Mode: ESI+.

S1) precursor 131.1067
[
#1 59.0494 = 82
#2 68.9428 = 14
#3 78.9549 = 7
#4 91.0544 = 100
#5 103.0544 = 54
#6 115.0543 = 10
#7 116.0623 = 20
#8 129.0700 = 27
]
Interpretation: C7H15O2+; most likely C7H14O2 as [M+H]+. No structure assigned. Elutes at 11.4 min.

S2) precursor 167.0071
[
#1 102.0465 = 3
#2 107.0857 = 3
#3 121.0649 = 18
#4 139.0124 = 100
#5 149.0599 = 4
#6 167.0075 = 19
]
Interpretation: Neutral losses: CO to 139.0124. Elutes at 11.5 min.

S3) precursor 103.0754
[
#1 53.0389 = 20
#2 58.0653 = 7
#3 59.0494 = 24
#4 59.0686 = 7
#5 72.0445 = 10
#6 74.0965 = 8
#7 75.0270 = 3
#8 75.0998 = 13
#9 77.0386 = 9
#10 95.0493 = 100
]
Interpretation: C5H11O2+; most likely C5H10O2 as [M+H]+. No structure assigned. Elutes at 11.5 min.

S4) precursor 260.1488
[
#1 99.0441 = 100 (C5H7O2+ (C7H15NO3 lost))
#2 109.0648 = 27 (C7H9O+ (C5H13NO4 lost))
#3 113.0598 = 41 (C6H9O2+ (C6H13NO3 lost))
#4 155.1067 = 23 (C9H15O2+ (C3H7NO3 lost))
#5 169.0861 = 22 (C9H13O3+ (C3H9NO2 lost))
#6 179.1066 = 62 (C11H15O2+ (CH7NO3 lost))
#7 185.0809 = 26 (C9H13O4+ (C3H9NO lost))
#8 186.0494 = 62
#9 189.0914 = 31 (C12H13O2+ (H9NO3 lost))
#10 197.1174 = 41 (C11H17O3+ (CH5NO2 lost))
#11 200.1154 = 22
#12 207.1018 = 56 (C12H15O3+ (2 H2O + NH3 lost))
#13 218.0813 = 25
#14 225.1123 = 83 (C12H17O4+ (H2O + NH3 lost))
#15 228.2322 = 77
#16 232.0969 = 35
#17 232.1329 = 22
#18 242.0808 = 39
]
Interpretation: Ion formula probably C12H22NO5+. Elutes at 11.5 min.

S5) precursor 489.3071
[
#1 86.0602 = 21 (C4H8NO+)
#2 98.0602 = 34 (C5H8NO+)
#3 124.0759 = 31 (C7H10NO+)
#4 131.0855 = 3
#5 149.0963 = 98 (C10H13O+)
#6 150.0915 = 53 (C9H12NO+)
#7 176.1072 = 96 (C11H14NO+)
#8 192.1384 = 9 (C12H18NO+)
#9 209.1286 = 33 (C11H17N2O2+)
#10 234.1490 = 97 (C14H20NO2+)
#11 235.1442 = 64 (C13H19N2O2+)
#12 261.1598 = 100 (C15H21N2O2+)
#13 319.2017 = 55 (C18H27N2O3+ (C8H14N2O2 lost))
#14 346.2121 = 4
#15 404.2546 = 41 (C22H34N3O4+ (C4H7NO lost))
#16 489.3069 = 14 (precursor)
]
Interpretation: Ion formula probably C26H41N4O5+. Elutes at 11.9 min.

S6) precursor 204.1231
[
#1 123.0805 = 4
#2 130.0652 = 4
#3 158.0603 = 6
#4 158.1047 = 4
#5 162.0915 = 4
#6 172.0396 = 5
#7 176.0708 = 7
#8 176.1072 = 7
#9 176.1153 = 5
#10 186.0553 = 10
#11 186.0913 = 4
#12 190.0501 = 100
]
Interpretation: Ion formula probably C9H18NO4+. The call may need more than this one scan. Elutes at 11.9 min.

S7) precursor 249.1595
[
#1 86.0601 = 11 (C4H8NO+ (C10H13NO lost))
#2 98.0602 = 12 (C5H8NO+ (C9H13NO lost))
#3 161.0963 = 3
#4 164.1072 = 100 (C10H14NO+ (C4H7NO lost))
#5 193.0723 = 5
#6 203.1068 = 4
#7 211.0827 = 4
#8 221.1035 = 19
#9 231.1494 = 4 (C14H19N2O+ (H2O lost))
#10 249.1601 = 7 (precursor)
]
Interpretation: C14H21N2O2+; most likely C14H20N2O2 as [M+H]+. No structure assigned. Elutes at 11.9 min.

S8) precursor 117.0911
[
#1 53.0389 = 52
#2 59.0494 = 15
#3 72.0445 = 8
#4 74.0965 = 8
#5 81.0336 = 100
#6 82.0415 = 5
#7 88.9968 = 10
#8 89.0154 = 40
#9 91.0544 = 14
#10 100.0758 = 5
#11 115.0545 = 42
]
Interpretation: Ion formula probably C6H13O2+. Elutes at 12.0 min.

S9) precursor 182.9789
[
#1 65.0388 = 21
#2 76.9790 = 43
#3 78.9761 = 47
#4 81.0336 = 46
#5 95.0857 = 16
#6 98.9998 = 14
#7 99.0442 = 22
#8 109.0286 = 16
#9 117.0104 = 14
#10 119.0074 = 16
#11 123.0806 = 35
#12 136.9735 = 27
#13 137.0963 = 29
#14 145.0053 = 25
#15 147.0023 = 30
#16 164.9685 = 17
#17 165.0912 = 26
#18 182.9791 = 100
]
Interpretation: Ion formula probably C6H7Cl2O2+. The selected precursor is its M+2 isotope peak. Elutes at 12.0 min.

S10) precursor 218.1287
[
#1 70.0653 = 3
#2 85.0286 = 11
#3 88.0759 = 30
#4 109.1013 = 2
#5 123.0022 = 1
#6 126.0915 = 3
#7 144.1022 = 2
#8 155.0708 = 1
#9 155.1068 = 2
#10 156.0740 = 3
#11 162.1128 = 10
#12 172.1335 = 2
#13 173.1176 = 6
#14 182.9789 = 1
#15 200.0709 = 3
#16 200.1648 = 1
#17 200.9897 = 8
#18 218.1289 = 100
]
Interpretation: By mass alone: 155.1068 C9H15O2+, 109.1013 C8H13+, 70.0653 C4H8N+. Elutes at 12.0 min.

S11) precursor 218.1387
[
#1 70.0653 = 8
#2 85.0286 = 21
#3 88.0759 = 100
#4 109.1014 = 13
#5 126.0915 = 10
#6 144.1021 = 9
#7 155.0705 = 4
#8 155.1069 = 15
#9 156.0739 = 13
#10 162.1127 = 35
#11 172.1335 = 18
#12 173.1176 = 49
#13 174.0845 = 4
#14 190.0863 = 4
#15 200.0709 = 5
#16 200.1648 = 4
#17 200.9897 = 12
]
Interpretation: Neutral losses: CH3NO to 173.1176, CH2O2 to 172.1335. Ranked ion formulas (unconfirmed): C10H20NO4+ 0.89. The first would be C10H19NO4 as [M+H]+. Assuming C10H20NO4+: peaks explained: 173.1176 C9H17O3+, 172.1335 C9H18NO2+, 162.1127 C7H16NO3+, 155.1069 C9H15O2+, 155.0705 C8H11O3+, 144.1021 C7H14NO2+, 126.0915 C7H12NO+, 109.1014 C8H13+, 88.0759 C4H10NO+, 85.0286 C4H5O2+, 70.0653 C4H8N+. Elutes at 12.1 min.

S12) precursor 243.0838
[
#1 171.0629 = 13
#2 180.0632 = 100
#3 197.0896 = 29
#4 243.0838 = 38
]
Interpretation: Ranked ion formulas (unconfirmed): C9H16NaO6+ 0.15. Elutes at 12.5 min.

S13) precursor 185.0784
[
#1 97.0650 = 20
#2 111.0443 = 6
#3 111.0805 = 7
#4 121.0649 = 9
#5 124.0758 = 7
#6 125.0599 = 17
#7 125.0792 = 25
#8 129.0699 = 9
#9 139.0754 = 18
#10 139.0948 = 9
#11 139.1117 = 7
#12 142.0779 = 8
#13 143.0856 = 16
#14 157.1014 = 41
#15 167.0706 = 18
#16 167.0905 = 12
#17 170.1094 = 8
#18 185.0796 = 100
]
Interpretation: Ion formula probably C7H14NaO4+. Another ion of the same compound would help confirm this. Elutes at 12.6 min.

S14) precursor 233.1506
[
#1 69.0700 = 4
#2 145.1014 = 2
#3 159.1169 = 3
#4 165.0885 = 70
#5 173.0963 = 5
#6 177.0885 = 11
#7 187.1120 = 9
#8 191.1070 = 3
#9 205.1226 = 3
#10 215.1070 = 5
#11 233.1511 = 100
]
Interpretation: Neutral losses: C4H8 to 177.0885, C5H8 to 165.0885. By mass alone: 69.0700 C5H9+. Elutes at 12.6 min.

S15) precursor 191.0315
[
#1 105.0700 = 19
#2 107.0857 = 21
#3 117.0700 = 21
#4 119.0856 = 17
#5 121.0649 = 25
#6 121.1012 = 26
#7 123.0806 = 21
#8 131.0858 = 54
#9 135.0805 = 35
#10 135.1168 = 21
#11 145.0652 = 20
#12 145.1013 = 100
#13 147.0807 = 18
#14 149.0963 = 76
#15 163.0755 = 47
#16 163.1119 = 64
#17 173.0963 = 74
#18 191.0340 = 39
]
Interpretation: Unassigned. Elutes at 12.6 min.

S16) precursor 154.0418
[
#1 91.0545 = 1 (C7H7+ (CH2ClN lost))
#2 107.9716 = 1
#3 108.0810 = 1
#4 108.0890 = 1
#5 112.0395 = 2
#6 112.0839 = 1
#7 118.0653 = 24 (C8H8N+ (HCl lost))
#8 119.0731 = 34 (C8H9N+•)
#9 126.0917 = 1
#10 139.0392 = 1
#11 154.0420 = 100 (precursor)
]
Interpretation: Ion formula probably C8H9ClN+. The call may need more than this one scan. Elutes at 12.6 min.
Possible structures for C8H8ClN [M+H]+ (probability): 5-chloro-2,3-dihydro-1H-indole, Clc1ccc2c(c1)CCN2 (9%); 4-chloro-2,3-dihydro-1H-indole, Clc1cccc2c1CCN2 (6%); 7-chloro-2,3-dihydro-1H-indole, Clc1cccc2c1NCC2 (5%); something else (80%)

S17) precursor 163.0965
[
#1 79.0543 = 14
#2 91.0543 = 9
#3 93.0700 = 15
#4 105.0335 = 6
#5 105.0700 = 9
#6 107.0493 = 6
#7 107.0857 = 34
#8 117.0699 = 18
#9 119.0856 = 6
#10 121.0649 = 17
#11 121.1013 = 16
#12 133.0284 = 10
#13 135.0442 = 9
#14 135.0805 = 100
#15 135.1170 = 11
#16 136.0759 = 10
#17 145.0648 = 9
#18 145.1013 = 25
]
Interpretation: No confident match or formula. Elutes at 12.7 min.

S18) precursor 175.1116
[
#1 91.0544 = 2 (C7H7+ (C5H8O lost))
#2 105.0700 = 5 (C8H9+ (C4H6O lost))
#3 111.0443 = 5
#4 119.0857 = 9 (C9H11+ (C3H4O lost))
#5 129.0700 = 2 (C10H9+ (C2H6O lost))
#6 131.0856 = 2 (C10H11+ (C2H4O lost))
#7 133.0649 = 3 (C9H9O+ (C3H6 lost))
#8 133.1013 = 6 (C10H13+ (C2H2O lost))
#9 142.0780 = 3 (C11H10+•)
#10 146.9945 = 2
#11 147.0442 = 4
#12 147.0806 = 6 (C10H11O+ (C2H4 lost))
#13 147.1170 = 14 (C11H15+ (CO lost))
#14 157.0756 = 4
#15 157.1013 = 11 (C12H13+ (H2O lost))
#16 160.0885 = 3 (C11H12O+•)
#17 161.0102 = 19
#18 175.1119 = 100 (precursor)
]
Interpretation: The ion is C12H15O+. Elutes at 12.7 min.

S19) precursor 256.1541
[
#1 109.0648 = 8 (C7H9O+ (C6H13NO3 lost))
#2 110.0965 = 6 (C7H12N+ (C6H10O4 lost))
#3 111.0442 = 88 (C6H7O2+ (C7H15NO2 lost))
#4 111.0805 = 42 (C7H11O+ (C6H11NO3 lost))
#5 121.1012 = 14 (C9H13+ (C4H9NO4 lost))
#6 123.0807 = 5 (C8H11O+ (C5H11NO3 lost))
#7 166.0419 = 9
#8 167.0498 = 7
#9 184.0528 = 8
#10 192.1102 = 6
#11 193.1227 = 31 (C12H17O2+ (CH5NO2 lost))
#12 214.2169 = 5
#13 221.1172 = 19 (C13H17O3+ (H2O + NH3 lost))
#14 238.0506 = 14
#15 238.0993 = 100
#16 238.1222 = 7
#17 239.1280 = 17 (C13H19O4+ (NH3 lost))
#18 256.1539 = 9 (precursor)
]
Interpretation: Ion formula probably C13H22NO4+. Elutes at 13.1 min.

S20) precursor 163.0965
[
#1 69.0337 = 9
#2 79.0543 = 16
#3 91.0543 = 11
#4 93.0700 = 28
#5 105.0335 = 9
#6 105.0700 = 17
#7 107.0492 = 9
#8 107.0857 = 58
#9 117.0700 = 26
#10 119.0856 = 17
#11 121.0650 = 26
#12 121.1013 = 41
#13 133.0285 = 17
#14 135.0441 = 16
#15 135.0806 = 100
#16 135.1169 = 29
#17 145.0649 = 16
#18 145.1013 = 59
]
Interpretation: No annotation. Elutes at 13.6 min.

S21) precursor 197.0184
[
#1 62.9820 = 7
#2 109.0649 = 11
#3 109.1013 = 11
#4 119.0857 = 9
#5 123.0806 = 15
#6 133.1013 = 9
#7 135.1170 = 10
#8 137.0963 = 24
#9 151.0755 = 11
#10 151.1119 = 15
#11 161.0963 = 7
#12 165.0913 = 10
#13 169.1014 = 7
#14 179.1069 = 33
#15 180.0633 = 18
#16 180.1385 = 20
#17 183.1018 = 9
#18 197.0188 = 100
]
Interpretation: Not annotated. Elutes at 13.6 min.

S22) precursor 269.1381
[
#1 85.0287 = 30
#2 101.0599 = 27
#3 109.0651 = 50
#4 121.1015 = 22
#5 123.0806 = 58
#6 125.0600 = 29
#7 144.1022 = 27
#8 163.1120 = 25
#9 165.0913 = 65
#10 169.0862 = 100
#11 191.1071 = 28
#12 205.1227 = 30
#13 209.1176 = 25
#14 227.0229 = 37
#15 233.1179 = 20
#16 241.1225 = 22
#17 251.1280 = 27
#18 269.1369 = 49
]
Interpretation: Neutral losses: H2O to 251.1280, C2H4O2 to 209.1176, CH2O2 + H2O to 205.1227, C6H10O4 to 123.0806. By mass alone: 163.1120 C11H15O+, 144.1022 C7H14NO2+, 125.0600 C7H9O2+, 123.0806 C8H11O+, 121.1015 C9H13+, 109.0651 C7H9O+, 101.0599 C5H9O2+, 85.0287 C4H5O2+. Elutes at 13.7 min.

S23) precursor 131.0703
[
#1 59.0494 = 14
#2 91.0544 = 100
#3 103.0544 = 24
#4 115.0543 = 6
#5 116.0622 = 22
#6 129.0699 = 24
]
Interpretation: Ion formula probably C6H11O3+. May be an in-source fragment. Elutes at 13.8 min.

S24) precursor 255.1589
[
#1 111.0443 = 40 (C6H7O2+ (C8H16O2 lost))
#2 113.0599 = 23 (C6H9O2+ (C8H14O2 lost))
#3 125.0599 = 28 (C7H9O2+ (C7H14O2 lost))
#4 135.0806 = 21 (C9H11O+ (C5H12O3 lost))
#5 149.0964 = 26 (C10H13O+ (C4H10O3 lost))
#6 167.1068 = 22 (C10H15O2+ (C4H8O2 lost))
#7 177.0912 = 24 (C11H13O2+ (C3H10O2 lost))
#8 191.1068 = 31 (C12H15O2+ (C2H8O2 lost))
#9 195.1019 = 100 (C11H15O3+ (C3H8O lost))
#10 195.1168 = 25
#11 209.1180 = 30 (C12H17O3+ (C2H6O lost))
#12 209.1324 = 25
#13 227.1072 = 31
#14 227.1434 = 31
#15 237.1120 = 26
#16 237.1273 = 21
#17 237.1485 = 22 (C14H21O3+ (H2O lost))
#18 255.1571 = 25 (precursor)
]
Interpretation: Ion formula probably C14H23O4+. Elutes at 13.8 min.

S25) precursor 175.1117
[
#1 59.0494 = 9 (C3H7O+ (C9H8 lost))
#2 69.0336 = 2 (C4H5O+ (C8H10 lost))
#3 91.0543 = 3 (C7H7+ (C5H8O lost))
#4 105.0701 = 6 (C8H9+ (C4H6O lost))
#5 119.0857 = 12 (C9H11+ (C3H4O lost))
#6 129.0699 = 4 (C10H9+ (C2H6O lost))
#7 131.0856 = 4 (C10H11+ (C2H4O lost))
#8 133.0650 = 3 (C9H9O+ (C3H6 lost))
#9 133.1013 = 11 (C10H13+ (C2H2O lost))
#10 142.0779 = 2 (C11H10+•)
#11 146.9946 = 2
#12 147.0806 = 11 (C10H11O+ (C2H4 lost))
#13 147.1170 = 14 (C11H15+ (CO lost))
#14 157.0651 = 2
#15 157.1014 = 11 (C12H13+ (H2O lost))
#16 160.0886 = 3 (C11H12O+•)
#17 161.0102 = 17
#18 175.1120 = 100 (precursor)
]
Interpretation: The ion is C12H15O+. Elutes at 13.8 min.

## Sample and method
MS platform: Q Exactive HF
Preparation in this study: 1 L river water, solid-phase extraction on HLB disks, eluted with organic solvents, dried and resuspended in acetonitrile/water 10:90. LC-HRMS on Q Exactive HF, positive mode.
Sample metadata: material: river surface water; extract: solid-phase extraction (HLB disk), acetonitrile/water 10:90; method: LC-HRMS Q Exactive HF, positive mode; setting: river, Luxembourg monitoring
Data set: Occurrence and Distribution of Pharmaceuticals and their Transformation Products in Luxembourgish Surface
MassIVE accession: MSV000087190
